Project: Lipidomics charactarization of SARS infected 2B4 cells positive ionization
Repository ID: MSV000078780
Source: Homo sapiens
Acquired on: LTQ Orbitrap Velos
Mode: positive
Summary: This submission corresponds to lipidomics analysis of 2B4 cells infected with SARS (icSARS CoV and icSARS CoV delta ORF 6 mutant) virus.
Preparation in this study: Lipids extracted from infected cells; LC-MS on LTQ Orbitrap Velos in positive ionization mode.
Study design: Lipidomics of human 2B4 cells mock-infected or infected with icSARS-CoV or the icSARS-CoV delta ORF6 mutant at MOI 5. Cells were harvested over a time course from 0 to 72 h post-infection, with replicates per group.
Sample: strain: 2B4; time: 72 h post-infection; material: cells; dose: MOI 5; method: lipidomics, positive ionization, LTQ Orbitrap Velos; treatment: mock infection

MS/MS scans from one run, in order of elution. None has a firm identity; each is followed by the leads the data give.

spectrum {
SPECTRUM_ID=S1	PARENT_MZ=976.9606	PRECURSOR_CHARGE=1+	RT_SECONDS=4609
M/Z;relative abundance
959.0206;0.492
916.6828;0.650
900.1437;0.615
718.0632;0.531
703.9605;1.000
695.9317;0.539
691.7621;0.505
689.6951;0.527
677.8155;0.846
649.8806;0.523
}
Best ion formula, uncertain: C63H126NO5+. This scan alone may not settle the call.

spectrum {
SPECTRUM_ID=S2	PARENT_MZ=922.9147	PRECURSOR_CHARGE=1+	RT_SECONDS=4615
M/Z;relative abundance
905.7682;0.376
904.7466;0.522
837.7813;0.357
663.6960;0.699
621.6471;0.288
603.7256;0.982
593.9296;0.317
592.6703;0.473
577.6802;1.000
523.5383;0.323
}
Best ion formula, uncertain: C59H120NO5+. This scan alone may not settle the call.

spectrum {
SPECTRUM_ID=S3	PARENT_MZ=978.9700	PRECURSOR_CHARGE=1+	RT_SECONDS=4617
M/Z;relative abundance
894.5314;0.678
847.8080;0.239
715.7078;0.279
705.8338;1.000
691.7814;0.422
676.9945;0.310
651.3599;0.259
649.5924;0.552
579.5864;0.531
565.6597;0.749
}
Best ion formula, uncertain: C63H126NO5+. What was isolated is the M+2 isotope of that ion.

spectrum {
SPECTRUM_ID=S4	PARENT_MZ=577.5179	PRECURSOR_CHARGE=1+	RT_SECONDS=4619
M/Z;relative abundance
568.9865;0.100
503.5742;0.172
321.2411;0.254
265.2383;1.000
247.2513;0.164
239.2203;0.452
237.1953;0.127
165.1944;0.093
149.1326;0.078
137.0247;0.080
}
Best ion formula, uncertain: C37H69O4+. Some main peaks are unassigned, so the spectrum may be mixed.

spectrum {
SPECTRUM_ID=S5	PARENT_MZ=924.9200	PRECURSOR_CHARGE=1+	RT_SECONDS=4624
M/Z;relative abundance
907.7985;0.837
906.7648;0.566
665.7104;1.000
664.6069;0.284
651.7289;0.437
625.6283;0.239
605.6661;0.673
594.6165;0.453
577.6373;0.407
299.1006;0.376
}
Best ion formula, uncertain: C59H120NO5+. What was isolated is the M+2 isotope of that ion.

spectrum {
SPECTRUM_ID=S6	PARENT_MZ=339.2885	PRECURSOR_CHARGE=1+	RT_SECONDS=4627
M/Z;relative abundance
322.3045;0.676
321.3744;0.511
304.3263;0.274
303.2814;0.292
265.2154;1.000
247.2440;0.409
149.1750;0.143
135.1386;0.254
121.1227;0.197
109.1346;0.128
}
Best ion formula, uncertain: C21H39O3+. Some main peaks are unassigned, so the spectrum may be mixed.

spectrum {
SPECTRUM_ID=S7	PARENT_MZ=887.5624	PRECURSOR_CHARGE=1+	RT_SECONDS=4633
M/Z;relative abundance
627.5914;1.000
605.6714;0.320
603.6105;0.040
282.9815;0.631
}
Likely formula C45H85O13P ([M+Na]+, ion C45H85NaO13P+). Class: Glycerophospholipids. This scan alone may not settle the call. Estimated probability 0.90.
Peak formulas, by exact mass: 627.5914 C39H79O5+; 282.9815 C5H9NaO10P+

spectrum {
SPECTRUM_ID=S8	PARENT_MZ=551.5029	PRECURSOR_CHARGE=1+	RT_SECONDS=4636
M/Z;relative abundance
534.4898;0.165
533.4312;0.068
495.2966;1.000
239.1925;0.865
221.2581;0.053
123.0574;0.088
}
Ion formula C35H67O4+; adduct and structure open. This scan alone may not settle the call.

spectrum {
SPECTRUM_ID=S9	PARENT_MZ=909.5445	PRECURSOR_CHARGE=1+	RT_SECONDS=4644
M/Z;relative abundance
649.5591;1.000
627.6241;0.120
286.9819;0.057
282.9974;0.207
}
Best ion formula, uncertain: C47H83NaO13P+. This scan alone may not settle the call. Estimated probability 0.70.
Peak formulas, by exact mass: 649.5591 C37H77O8+; 282.9974 C9H9NaO7P+

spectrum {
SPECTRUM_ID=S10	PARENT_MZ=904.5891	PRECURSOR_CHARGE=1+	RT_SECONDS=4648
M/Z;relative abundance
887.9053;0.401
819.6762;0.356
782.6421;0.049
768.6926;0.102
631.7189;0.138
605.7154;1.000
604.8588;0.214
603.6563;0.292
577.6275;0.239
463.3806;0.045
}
Best ion formula, uncertain: C47H87NO13P+. Some main peaks are unassigned, so the spectrum may be mixed.

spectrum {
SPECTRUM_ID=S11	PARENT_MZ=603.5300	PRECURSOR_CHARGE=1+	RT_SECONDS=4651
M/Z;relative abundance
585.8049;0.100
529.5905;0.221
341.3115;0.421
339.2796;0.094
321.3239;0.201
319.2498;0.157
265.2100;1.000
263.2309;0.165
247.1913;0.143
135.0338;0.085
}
Ion formula C39H71O4+; adduct and structure open. This scan alone may not settle the call. Some main peaks are unassigned, so the spectrum may be mixed.

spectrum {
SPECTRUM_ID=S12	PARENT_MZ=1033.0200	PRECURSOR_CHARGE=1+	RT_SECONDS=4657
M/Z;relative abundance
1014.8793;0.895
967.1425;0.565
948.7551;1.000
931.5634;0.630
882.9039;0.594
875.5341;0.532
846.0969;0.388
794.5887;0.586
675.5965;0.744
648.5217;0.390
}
Best ion formula, uncertain: C67H132NO5+. What was isolated is the M+2 isotope of that ion.

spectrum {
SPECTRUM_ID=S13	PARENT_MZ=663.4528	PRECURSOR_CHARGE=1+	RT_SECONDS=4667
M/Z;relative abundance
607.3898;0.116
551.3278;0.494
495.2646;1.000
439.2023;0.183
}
[M+H]+ of C42H63O4P; probably Tris(2,4-di-tert-butylphenyl)phosphate, CC(C)(C)c1ccc(OP(=O)(Oc2ccc(C(C)(C)C)cc2C(C)(C)C)Oc2ccc(C(C)(C)C)cc2C(C)(C)C)c(C(C)(C)C)c1 or a near isomer. Class: Organic phosphoric acids and derivatives. Estimated probability 0.75.
Peak formulas, by exact mass: 607.3898 C38H56O4P+ (C4H8 lost); 551.3278 C34H48O4P+; 495.2646 C30H40O4P+; 439.2023 C26H32O4P+
Structure candidates for C42H63O4P [M+H]+, most likely first: Tris(2,4-di-tert-butylphenyl)phosphate, CC(C)(C)c1ccc(OP(=O)(Oc2ccc(C(C)(C)C)cc2C(C)(C)C)Oc2ccc(C(C)(C)C)cc2C(C)(C)C)c(C(C)(C)C)c1, p=0.43; tris(3,5-ditert-butylphenyl) phosphate, CC(C)(C)c1cc(OP(=O)(Oc2cc(C(C)(C)C)cc(C(C)(C)C)c2)Oc2cc(C(C)(C)C)cc(C(C)(C)C)c2)cc(C(C)(C)C)c1, p=0.04; something else, p=0.53

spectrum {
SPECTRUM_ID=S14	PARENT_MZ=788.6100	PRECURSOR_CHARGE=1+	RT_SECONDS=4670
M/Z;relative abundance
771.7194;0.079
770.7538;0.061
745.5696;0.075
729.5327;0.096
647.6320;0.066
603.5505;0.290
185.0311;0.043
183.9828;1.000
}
Best ion formula, uncertain: C44H87NO8P+. This scan alone may not settle the call. Some main peaks are unassigned, so the spectrum may be mixed.

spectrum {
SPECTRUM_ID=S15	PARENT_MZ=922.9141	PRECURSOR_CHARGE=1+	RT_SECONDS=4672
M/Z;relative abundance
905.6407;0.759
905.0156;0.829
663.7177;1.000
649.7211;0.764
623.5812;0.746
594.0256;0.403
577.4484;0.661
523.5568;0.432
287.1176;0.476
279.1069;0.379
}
Best ion formula, uncertain: C59H120NO5+. This scan alone may not settle the call.

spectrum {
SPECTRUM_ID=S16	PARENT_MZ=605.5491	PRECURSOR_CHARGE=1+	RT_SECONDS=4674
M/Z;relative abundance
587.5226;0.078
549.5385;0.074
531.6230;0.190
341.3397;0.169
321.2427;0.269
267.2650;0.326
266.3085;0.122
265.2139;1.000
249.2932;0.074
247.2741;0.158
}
Ion formula C39H73O4+; adduct and structure open. This scan alone may not settle the call.

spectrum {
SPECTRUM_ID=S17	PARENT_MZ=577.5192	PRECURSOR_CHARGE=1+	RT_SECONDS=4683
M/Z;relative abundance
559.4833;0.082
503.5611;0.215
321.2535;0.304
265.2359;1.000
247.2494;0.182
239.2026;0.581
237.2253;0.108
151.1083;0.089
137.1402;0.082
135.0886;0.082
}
Ion formula C37H69O4+; adduct and structure open. This scan alone may not settle the call.

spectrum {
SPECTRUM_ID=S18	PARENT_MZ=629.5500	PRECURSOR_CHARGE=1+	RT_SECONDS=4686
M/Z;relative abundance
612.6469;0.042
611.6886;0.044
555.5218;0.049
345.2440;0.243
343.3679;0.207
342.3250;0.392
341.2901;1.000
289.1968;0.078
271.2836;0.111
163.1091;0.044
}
Best ion formula, uncertain: C41H73O4+. Some main peaks are unassigned, so the spectrum may be mixed.

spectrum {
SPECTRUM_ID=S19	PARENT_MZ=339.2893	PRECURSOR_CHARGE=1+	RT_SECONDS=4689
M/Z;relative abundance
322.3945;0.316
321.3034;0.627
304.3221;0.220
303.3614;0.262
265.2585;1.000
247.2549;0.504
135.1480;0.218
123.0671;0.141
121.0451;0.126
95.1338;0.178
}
Best ion formula, uncertain: C21H39O3+. This scan alone may not settle the call. Some main peaks are unassigned, so the spectrum may be mixed.

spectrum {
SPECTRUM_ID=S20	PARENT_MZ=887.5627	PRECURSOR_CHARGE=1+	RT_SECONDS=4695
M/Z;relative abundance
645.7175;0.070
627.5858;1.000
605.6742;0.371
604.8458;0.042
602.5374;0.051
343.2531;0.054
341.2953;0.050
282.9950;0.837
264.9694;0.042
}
Tentatively the lipid PI 38:4 (C47H83O13P, [M+H]+). This scan alone may not settle the call. Estimated probability 0.61.

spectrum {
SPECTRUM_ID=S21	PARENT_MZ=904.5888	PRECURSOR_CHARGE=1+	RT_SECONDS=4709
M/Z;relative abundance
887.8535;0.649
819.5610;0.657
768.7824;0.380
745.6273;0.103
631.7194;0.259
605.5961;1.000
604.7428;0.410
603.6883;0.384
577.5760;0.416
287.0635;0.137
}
Best ion formula, uncertain: C47H87NO13P+. This scan alone may not settle the call.

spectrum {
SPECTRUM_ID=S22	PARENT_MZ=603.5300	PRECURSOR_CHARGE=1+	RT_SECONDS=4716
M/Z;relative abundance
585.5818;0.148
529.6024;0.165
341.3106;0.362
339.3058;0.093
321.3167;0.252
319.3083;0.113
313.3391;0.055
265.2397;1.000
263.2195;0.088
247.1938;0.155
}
Best ion formula, uncertain: C39H71O4+. This scan alone may not settle the call. Some main peaks are unassigned, so the spectrum may be mixed.

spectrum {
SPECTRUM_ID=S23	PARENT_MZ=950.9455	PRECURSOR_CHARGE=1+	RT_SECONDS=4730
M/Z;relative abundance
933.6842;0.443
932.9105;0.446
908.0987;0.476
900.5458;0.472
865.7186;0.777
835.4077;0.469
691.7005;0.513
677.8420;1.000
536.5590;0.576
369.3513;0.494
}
Best ion formula, uncertain: C61H124NO5+. This scan alone may not settle the call. Some main peaks are unassigned, so the spectrum may be mixed.

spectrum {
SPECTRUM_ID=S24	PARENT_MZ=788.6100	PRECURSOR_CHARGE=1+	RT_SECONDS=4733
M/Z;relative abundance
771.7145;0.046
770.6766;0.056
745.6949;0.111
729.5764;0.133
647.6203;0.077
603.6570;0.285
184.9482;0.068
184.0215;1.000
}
Best ion formula, uncertain: C44H87NO8P+. This scan alone may not settle the call.

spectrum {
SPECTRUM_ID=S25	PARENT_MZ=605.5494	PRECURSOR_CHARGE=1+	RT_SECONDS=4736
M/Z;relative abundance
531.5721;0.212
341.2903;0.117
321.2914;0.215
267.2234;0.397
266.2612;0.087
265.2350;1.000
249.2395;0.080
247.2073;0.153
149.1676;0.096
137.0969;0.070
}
Ion formula C39H73O4+; adduct and structure open. This scan alone may not settle the call. Some main peaks are unassigned, so the spectrum may be mixed.

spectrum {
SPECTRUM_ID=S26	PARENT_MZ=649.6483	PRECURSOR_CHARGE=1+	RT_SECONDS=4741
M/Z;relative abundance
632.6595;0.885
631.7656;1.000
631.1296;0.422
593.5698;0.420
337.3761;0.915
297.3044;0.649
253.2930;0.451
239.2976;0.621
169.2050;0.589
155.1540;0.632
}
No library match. No formula scored well. By mass alone: 155.1540 C9H19N2+.

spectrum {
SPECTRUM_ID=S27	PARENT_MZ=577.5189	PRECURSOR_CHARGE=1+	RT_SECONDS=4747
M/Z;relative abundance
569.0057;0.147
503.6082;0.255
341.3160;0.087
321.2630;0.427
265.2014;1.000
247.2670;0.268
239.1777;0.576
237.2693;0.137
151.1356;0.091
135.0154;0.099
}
Ion formula C37H69O4+; adduct and structure open. This scan alone may not settle the call. Some main peaks are unassigned, so the spectrum may be mixed.

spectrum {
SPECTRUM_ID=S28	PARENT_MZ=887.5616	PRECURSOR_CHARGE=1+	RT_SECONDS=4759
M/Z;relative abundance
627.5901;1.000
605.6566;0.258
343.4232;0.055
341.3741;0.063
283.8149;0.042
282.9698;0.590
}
Likely formula C45H85O13P ([M+Na]+, ion C45H85NaO13P+). Class: Glycerophospholipids. This scan alone may not settle the call. Estimated probability 0.93.
Peak formulas, by exact mass: 627.5901 C39H79O5+

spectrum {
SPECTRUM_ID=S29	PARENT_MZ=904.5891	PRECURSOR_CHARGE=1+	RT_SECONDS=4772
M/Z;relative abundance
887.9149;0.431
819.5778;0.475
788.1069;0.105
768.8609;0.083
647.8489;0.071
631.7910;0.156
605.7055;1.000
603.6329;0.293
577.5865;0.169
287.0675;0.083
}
Best ion formula, uncertain: C47H87NO13P+. Some main peaks are unassigned, so the spectrum may be mixed.

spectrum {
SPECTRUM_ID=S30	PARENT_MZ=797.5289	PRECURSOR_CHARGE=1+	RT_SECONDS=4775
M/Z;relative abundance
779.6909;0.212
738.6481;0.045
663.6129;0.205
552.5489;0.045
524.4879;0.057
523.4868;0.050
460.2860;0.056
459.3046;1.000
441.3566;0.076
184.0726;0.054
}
Best ion formula, uncertain: C42H79NaO10P+. This scan alone may not settle the call.

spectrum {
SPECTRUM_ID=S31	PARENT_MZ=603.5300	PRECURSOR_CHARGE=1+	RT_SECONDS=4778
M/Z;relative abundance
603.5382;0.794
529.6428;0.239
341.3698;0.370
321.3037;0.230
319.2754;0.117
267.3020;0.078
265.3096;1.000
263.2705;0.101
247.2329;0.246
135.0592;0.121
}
Ion formula C39H71O4+; adduct and structure open. This scan alone may not settle the call. Some main peaks are unassigned, so the spectrum may be mixed.

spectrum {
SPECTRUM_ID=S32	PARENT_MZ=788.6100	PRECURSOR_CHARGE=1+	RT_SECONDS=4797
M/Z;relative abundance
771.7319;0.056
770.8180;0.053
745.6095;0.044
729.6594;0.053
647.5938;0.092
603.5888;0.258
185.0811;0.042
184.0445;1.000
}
Best ion formula, uncertain: C44H87NO8P+. This scan alone may not settle the call.

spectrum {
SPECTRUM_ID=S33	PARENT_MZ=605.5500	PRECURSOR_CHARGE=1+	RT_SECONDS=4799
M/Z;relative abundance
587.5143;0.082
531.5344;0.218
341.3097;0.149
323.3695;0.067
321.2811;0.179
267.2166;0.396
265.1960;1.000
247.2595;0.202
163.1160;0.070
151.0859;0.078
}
Ion formula C39H73O4+; adduct and structure open. This scan alone may not settle the call.

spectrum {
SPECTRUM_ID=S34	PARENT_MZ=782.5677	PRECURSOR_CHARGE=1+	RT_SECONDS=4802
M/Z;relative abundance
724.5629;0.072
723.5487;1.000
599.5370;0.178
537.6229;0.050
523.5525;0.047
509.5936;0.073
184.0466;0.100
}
Best ion formula, uncertain: C42H82NNaO8P+. This scan alone may not settle the call.
